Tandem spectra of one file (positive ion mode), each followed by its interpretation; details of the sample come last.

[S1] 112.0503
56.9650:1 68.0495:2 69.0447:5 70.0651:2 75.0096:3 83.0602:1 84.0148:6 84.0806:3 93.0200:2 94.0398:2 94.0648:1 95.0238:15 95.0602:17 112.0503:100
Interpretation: Composition C4H6N3O+; not identified further. Retention time: 0.3 min.

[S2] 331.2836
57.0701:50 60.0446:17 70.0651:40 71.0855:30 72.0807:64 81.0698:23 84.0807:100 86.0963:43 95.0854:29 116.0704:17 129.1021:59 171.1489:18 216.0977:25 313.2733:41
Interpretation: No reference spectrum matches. No confident formula. Losses from the precursor: H2O to 313.2733. Small ions: 129.1021 C6H13N2O+, 116.0704 C5H10NO2+, 95.0854 C7H11+, 86.0963 C5H12N+, 84.0807 C5H10N+, 81.0698 C6H9+, 72.0807 C4H10N+, 71.0855 C5H11+, 70.0651 C4H8N+, 60.0446 C2H6NO+, 57.0701 C4H9+. Commonly read as 86.0963 (leucine or isoleucine immonium), 84.0807 (lysine or pipecolate immonium), 70.0651 (proline immonium), though other structures fit. Retention time: 0.4 min.

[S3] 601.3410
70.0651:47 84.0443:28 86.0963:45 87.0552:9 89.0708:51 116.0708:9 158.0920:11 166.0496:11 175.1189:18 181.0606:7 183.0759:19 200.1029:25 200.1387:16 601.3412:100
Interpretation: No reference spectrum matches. No confident formula. Small ions: 158.0920 C6H12N3O2+, 116.0708 C5H10NO2+, 89.0708 C3H9N2O+, 87.0552 C3H7N2O+, 86.0963 C5H12N+, 84.0443 C4H6NO+, 70.0651 C4H8N+. Commonly read as 86.0963 (leucine or isoleucine immonium), 84.0443 (glutamate or glutamine fragment), 70.0651 (proline immonium), though other structures fit. Retention time: 0.6 min.

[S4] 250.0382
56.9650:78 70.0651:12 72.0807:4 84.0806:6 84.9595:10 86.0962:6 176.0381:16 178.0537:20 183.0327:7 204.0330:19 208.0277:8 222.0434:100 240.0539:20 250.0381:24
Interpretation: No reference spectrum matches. No confident formula. Losses from the precursor: CO to 222.0434, CH2O2 to 204.0330, C2H2O3 to 176.0381. Small ions: 84.0806 C5H10N+, 70.0651 C4H8N+. Retention time: 0.7 min.

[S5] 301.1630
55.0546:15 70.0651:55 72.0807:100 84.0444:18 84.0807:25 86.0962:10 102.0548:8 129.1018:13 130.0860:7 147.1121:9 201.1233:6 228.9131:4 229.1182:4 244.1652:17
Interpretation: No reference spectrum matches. No confident formula. Small ions: 147.1121 C6H15N2O2+, 130.0860 C6H12NO2+, 129.1018 C6H13N2O+, 102.0548 C4H8NO2+, 86.0962 C5H12N+, 84.0807 C5H10N+, 84.0444 C4H6NO+, 72.0807 C4H10N+, 70.0651 C4H8N+, 55.0546 C4H7+. Commonly read as 84.0807 (lysine or pipecolate immonium), 84.0444 (glutamate or glutamine fragment), 70.0651 (proline immonium), though other structures fit. Retention time: 1.1 min.

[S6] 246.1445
70.0651:20[C4H8N+ (C6H12N2O4 lost)] 72.0807:28[C4H10N+ (C6H10N2O4 lost)] 84.0444:15[C4H6NO+ (C6H14N2O3 lost)] 84.0807:43[C5H10N+ (C5H10N2O4 lost)] 86.0963:100[C5H12N+ (C5H8N2O4 lost)] 87.0551:28[C3H7N2O+ (C7H13NO3 lost)] 115.0499:10[C4H7N2O2+ (C6H13NO2 lost)] 129.1019:16[C6H13N2O+ (C4H7NO3 lost)] 130.0860:16[C6H12NO2+ (C4H8N2O2 lost)] 132.1018:48[C6H14NO2+ (C4H6N2O2 lost)] 143.1176:14[C7H15N2O+ (C3H5NO3 lost)] 147.1127:19[C6H15N2O2+ (C4H5NO2 lost)] 189.1236:12[C8H17N2O3+ (C2H3NO lost)] 228.1213:12
Interpretation: C10H20N3O4+; most likely C10H19N3O4 as [M+H]+. No structure assigned. Class: Carboxylic acids and derivatives. A better scan would help confirm this. Retention time: 1.2 min.

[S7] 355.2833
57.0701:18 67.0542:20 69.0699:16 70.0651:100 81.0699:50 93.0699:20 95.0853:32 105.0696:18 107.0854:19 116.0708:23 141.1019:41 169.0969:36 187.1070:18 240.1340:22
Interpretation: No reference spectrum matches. No confident formula. Small ions: 141.1019 C7H13N2O+, 116.0708 C5H10NO2+, 107.0854 C8H11+, 105.0696 C8H9+, 95.0853 C7H11+, 93.0699 C7H9+, 81.0699 C6H9+, 70.0651 C4H8N+, 69.0699 C5H9+, 67.0542 C5H7+, 57.0701 C4H9+. Commonly read as 70.0651 (proline immonium), though other structures fit. Retention time: 1.5 min.

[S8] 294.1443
56.0496:7[C3H6N+] 70.0651:3 83.0602:65[C4H7N2+] 84.0442:72[C4H6NO+] 101.0708:9[C4H9N2O+ (C10H11NO3 lost)] 120.0805:100[C8H10N+ (C6H10N2O4 lost)] 166.0859:34[C9H12NO2+ (C5H8N2O2 lost)] 186.0908:6[C12H12NO+ (C2H8N2O3 lost)] 230.1282:6[C13H16N3O+ (CH2O2 + H2O lost)] 231.1124:24[C13H15N2O2+ (CH5NO2 lost)] 259.1078:3 276.1338:73[C14H18N3O3+ (H2O lost)] 277.1177:40[C14H17N2O4+ (NH3 lost)] 294.1439:5[precursor]
Interpretation: [M+H]+ of C14H19N3O4; a weak lead is Gln-Phe, NC(=O)CCC(N)C(=O)NC(Cc1ccccc1)C(=O)O or something close to it. Class: Carboxylic acids and derivatives. Retention time: 1.5 min.
Chance of each structure for C14H19N3O4 [M+H]+: 0.70 Gln-Phe, NC(=O)CCC(N)C(=O)NC(Cc1ccccc1)C(=O)O; 0.30 other

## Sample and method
MS platform: Q Exactive
Run details: run type: pooled QC; method: C8 reverse phase, positive ESI, Q Exactive Plus, ddMS2
Dataset: Mice GIMap Stomach Positive
